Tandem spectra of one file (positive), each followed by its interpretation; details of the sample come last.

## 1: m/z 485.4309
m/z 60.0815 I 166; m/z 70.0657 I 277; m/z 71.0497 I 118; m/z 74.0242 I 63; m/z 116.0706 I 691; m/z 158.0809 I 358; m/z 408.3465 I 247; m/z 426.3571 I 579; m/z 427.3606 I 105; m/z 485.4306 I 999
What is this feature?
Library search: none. No formula scored well. Low-mass fragments fit 158.0809 C7H12NO3+, 116.0706 C5H10NO2+. Eluted at 47.1 min.

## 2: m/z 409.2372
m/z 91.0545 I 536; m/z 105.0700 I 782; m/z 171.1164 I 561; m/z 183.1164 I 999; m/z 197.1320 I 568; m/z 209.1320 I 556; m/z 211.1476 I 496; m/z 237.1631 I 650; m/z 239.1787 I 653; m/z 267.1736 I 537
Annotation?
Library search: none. No formula scored well. Low-mass fragments fit 171.1164 C13H15+, 105.0700 C8H9+, 91.0545 C7H7+. Commonly read as 91.0545 (benzyl or tropylium), though other structures fit. Eluted at 46.9 min.

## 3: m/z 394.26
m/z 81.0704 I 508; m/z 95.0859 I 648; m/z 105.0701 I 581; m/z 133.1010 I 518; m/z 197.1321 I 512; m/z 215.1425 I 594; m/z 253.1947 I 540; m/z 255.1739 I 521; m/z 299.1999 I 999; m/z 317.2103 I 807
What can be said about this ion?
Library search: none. No formula scored well. Low-mass fragments fit 133.1010 C10H13+, 105.0701 C8H9+, 95.0859 C7H11+. Eluted at 47.2 min.

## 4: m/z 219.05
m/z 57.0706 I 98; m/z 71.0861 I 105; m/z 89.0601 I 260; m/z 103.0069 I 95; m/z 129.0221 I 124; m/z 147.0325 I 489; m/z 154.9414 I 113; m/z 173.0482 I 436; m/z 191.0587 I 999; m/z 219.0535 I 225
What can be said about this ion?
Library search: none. No formula scored well. Eluted at 47.3 min.

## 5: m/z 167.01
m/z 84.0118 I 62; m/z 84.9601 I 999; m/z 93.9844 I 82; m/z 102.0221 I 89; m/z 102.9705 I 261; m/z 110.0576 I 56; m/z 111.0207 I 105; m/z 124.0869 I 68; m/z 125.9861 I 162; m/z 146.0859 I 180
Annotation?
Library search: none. No formula scored well. Eluted at 47.2 min.

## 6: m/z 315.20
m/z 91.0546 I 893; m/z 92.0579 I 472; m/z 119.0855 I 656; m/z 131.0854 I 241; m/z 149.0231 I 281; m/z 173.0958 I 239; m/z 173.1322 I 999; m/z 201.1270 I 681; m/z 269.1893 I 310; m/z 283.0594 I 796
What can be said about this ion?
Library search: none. No formula scored well. Low-mass fragments fit 91.0546 C7H7+. Commonly read as 91.0546 (benzyl or tropylium), though other structures fit. Eluted at 46.9 min.

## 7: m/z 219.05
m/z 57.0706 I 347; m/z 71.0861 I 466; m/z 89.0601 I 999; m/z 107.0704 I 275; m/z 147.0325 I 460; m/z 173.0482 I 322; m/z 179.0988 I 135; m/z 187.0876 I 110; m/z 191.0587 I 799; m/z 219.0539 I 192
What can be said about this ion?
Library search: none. No formula scored well. Low-mass fragments fit 89.0601 C4H9O2+. Commonly read as 89.0601 (polyethylene glycol unit), though other structures fit. Eluted at 46.9 min.

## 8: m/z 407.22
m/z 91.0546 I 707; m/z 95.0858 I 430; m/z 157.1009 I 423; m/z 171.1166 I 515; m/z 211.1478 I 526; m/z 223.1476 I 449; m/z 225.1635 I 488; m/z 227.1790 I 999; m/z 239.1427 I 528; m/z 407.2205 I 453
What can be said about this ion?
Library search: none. No formula scored well. Low-mass fragments fit 171.1166 C13H15+, 157.1009 C12H13+, 95.0858 C7H11+. Eluted at 47.0 min.

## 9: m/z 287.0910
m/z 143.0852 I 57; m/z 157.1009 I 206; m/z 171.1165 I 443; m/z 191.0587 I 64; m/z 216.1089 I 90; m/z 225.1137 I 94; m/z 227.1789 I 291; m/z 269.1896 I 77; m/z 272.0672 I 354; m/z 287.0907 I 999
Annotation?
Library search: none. No formula scored well. Low-mass fragments fit 157.1009 C12H13+, 143.0852 C11H11+. Eluted at 47.2 min.

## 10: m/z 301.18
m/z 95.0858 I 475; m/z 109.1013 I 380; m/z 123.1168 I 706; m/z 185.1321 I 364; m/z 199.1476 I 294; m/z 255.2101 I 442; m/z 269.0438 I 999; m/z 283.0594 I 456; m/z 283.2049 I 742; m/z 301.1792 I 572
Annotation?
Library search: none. No formula scored well. Low-mass fragments fit 123.1168 C9H15+, 109.1013 C8H13+, 95.0858 C7H11+. Eluted at 47.0 min.

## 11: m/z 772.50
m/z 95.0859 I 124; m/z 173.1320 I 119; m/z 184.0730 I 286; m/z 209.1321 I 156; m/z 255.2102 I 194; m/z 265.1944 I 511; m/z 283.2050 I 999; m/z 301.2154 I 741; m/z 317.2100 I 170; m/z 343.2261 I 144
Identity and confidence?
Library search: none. No formula scored well. Low-mass fragments fit 173.1320 C13H17+, 95.0859 C7H11+. Eluted at 47.2 min.

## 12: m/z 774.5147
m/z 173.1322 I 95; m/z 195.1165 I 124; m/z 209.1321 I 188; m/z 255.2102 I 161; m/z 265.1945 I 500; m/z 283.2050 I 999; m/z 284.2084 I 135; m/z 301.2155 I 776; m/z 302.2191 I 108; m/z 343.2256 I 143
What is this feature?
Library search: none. No formula scored well. Low-mass fragments fit 173.1322 C13H17+. Eluted at 47.0 min.

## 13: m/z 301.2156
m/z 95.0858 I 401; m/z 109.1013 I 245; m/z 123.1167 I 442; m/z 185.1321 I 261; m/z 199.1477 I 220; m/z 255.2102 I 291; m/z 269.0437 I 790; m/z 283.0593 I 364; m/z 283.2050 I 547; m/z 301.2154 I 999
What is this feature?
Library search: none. No formula scored well. Low-mass fragments fit 123.1167 C9H15+, 109.1013 C8H13+, 95.0858 C7H11+. Eluted at 47.0 min.

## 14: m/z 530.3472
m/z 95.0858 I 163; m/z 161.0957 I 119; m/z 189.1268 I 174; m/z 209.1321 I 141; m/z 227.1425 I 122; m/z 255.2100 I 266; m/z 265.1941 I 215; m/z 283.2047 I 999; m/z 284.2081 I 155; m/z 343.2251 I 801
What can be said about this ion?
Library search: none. No formula scored well. Low-mass fragments fit 95.0858 C7H11+. Eluted at 47.2 min.

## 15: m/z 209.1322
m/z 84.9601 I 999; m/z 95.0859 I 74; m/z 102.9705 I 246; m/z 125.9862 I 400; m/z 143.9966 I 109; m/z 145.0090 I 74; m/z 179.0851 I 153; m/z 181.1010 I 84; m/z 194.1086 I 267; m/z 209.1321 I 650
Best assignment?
Probably not a sample metabolite as such: calcium adduct ion, CaC10H21N2+. Estimated probability 0.58. Eluted at 47.1 min.

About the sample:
Organism: Aspergillus wentii
Instrument: Q Exactive
Data set: FAC-MS A terreus
Keywords: FAC-MS
